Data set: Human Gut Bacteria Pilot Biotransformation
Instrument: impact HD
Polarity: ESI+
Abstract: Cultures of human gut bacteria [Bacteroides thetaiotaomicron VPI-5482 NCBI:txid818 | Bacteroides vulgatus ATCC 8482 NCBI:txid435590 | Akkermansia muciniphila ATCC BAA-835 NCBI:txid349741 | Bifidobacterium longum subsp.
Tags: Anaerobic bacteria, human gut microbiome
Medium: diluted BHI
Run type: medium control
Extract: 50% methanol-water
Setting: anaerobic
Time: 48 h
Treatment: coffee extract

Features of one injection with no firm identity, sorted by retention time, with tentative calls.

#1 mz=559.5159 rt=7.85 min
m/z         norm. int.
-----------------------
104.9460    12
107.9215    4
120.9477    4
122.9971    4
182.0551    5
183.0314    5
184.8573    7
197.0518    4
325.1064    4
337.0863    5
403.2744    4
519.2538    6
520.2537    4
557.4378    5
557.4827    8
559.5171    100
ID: Reads as inorganic or metal-containing ion. A better scan would help confirm this. Confidence 0.74.

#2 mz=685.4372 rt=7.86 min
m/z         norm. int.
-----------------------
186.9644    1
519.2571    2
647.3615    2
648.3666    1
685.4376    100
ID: Tentative composition C42H63NaO4P+. This ion alone may not settle the call.

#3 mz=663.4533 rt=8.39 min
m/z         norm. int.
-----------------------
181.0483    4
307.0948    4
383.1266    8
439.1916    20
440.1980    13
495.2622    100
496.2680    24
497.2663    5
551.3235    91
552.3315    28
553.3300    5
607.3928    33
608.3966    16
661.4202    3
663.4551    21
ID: Composition C42H64O4P+; not identified further. A better scan would help confirm this.

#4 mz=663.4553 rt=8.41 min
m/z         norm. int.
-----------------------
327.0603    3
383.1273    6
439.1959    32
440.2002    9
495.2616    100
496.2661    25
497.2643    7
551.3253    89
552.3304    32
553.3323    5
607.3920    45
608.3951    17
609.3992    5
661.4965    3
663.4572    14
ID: Composition C42H64O4P+; not identified further. A better scan would help confirm this.

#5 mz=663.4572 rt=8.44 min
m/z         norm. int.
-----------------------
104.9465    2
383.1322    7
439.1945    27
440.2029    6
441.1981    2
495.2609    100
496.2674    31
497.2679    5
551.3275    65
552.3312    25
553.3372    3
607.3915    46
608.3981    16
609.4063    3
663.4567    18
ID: Likely Tris(2,4-di-tert-butylphenyl)phosphate, CC(C)(C)c1ccc(OP(=O)(Oc2ccc(C(C)(C)C)cc2C(C)(C)C)Oc2ccc(C(C)(C)C)cc2C(C)(C)C)c(C(C)(C)C)c1 (C42H63O4P, [M+H]+).

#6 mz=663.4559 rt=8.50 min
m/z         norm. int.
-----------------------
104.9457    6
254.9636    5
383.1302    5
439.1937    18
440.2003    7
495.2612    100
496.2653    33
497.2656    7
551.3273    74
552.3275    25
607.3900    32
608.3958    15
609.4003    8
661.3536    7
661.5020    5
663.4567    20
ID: Composition C42H64O4P+; not identified further. A better scan would help confirm this.

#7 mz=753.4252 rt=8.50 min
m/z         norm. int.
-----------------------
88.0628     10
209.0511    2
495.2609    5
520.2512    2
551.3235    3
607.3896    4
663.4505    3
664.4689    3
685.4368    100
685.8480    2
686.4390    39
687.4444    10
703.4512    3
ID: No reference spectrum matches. Formula candidates: C45H61N4O2S2+, score 0.15.

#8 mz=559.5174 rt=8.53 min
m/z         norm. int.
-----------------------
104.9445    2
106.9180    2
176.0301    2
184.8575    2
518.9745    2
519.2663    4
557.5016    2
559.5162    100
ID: Reads as inorganic or metal-containing ion. Confidence 0.65.

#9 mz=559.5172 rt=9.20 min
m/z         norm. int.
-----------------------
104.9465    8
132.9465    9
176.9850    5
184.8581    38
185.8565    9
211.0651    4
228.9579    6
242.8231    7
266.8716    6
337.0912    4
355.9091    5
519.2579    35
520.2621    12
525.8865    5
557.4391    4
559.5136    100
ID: Reads as inorganic or metal-containing ion. Confidence 0.80.

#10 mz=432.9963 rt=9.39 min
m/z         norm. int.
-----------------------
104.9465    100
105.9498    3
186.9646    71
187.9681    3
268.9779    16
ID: Reads as inorganic or metal-containing ion. Confidence 0.80.

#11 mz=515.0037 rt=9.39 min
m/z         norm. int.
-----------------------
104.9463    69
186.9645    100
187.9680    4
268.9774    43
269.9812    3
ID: Reads as inorganic or metal-containing ion. Confidence 0.80.

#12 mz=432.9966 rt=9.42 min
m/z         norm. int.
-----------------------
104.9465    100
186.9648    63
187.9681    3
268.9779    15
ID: Reads as inorganic or metal-containing ion. Confidence 0.80.

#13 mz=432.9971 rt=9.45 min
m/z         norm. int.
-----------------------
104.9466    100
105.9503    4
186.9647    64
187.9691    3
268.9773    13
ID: Reads as inorganic or metal-containing ion. Confidence 0.80.

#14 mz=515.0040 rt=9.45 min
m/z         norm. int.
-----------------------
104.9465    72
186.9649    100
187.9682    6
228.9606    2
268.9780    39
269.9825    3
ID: Reads as inorganic or metal-containing ion. Confidence 0.80.

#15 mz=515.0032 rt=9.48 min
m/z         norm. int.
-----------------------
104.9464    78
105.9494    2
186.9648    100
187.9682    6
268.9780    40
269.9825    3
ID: Reads as inorganic or metal-containing ion. Confidence 0.80.

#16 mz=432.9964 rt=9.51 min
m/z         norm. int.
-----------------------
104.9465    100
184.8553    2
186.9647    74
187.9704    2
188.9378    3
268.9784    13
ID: Reads as inorganic or metal-containing ion. Confidence 0.80.

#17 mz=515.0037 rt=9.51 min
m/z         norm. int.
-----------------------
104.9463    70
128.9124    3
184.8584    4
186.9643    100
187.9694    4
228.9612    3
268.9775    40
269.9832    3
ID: Reads as inorganic or metal-containing ion. Confidence 0.80.

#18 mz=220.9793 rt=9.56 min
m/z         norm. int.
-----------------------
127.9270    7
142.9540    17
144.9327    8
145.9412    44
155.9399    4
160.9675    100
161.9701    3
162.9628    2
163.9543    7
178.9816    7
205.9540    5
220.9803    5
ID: Reads as inorganic or metal-containing ion. Confidence 0.80.

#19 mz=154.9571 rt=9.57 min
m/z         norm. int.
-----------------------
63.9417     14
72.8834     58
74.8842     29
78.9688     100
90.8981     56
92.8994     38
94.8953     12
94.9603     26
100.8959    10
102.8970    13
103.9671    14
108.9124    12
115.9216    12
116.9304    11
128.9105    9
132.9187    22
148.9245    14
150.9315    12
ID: Reads as inorganic or metal-containing ion. Confidence 0.80.

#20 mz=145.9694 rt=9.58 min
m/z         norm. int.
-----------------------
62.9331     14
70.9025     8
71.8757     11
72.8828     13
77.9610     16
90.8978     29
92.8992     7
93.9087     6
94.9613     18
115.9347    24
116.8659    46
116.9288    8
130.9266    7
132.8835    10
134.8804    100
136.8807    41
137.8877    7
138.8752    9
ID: Reads as inorganic or metal-containing ion. Confidence 0.80.

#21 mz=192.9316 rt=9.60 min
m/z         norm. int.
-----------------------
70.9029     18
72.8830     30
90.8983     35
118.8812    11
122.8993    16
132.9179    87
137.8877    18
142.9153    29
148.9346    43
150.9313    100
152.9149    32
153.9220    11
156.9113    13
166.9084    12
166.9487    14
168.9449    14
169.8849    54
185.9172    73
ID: Reads as inorganic or metal-containing ion. Confidence 0.80.

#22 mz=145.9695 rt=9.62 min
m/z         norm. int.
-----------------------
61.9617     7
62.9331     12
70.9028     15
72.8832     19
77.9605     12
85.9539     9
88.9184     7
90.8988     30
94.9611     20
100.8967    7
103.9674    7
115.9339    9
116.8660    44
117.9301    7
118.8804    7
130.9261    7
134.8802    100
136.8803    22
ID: Reads as inorganic or metal-containing ion. Confidence 0.80.

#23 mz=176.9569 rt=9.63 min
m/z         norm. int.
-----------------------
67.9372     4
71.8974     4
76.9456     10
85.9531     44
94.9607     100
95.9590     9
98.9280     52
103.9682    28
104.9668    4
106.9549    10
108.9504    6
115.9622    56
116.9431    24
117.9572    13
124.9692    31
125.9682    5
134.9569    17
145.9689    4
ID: Reads as inorganic or metal-containing ion. Confidence 0.80.

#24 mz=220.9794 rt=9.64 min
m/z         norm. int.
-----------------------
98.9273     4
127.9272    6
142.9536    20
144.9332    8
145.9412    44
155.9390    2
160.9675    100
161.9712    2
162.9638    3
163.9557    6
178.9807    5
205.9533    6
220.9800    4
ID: Reads as inorganic or metal-containing ion. Confidence 0.80.

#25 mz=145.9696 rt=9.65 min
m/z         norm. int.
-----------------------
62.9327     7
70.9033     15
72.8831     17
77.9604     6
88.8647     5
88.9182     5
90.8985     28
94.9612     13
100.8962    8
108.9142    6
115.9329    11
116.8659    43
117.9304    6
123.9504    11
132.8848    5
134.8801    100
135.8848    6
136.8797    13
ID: Reads as inorganic or metal-containing ion. Confidence 0.80.
